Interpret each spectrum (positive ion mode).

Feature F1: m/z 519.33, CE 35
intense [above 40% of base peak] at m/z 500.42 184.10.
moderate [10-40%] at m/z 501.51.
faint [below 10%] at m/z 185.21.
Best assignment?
Ion formula probably C30H47O7+. The call may need more than this one scan. tR 37.4 min.

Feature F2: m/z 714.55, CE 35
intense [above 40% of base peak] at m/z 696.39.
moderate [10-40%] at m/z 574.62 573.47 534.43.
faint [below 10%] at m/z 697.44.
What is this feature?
Ion formula probably C40H76NO9+. The call may need more than this one scan. tR 56.7 min.

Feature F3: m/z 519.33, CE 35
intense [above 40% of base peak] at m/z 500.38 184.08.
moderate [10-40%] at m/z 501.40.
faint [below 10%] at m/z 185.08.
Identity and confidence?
Ion formula probably C30H47O7+. The call may need more than this one scan. tR 37.3 min.

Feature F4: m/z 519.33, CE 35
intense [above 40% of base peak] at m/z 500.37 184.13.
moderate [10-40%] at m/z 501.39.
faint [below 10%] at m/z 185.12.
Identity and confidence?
Ion formula probably C30H47O7+. The call may need more than this one scan. tR 37.3 min.

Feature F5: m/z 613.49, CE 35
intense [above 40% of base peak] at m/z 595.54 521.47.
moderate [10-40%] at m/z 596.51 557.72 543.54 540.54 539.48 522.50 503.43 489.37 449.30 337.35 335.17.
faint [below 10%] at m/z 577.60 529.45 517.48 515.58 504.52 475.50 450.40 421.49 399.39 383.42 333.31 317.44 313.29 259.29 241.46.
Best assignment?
Ion formula probably C39H65O5+. The call may need more than this one scan. tR 44.2 min.

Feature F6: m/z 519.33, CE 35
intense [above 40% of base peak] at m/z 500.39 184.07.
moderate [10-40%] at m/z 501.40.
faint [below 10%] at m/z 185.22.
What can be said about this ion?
Ion formula probably C30H47O7+. The call may need more than this one scan. tR 37.4 min.

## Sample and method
Source given for the study: Glycine max
MS platform: LTQ-FT (Thermo Fisher Scientific)
This injection: cultivar: Koitozairai; organism: Glycine max; tissue: green seed
Dataset: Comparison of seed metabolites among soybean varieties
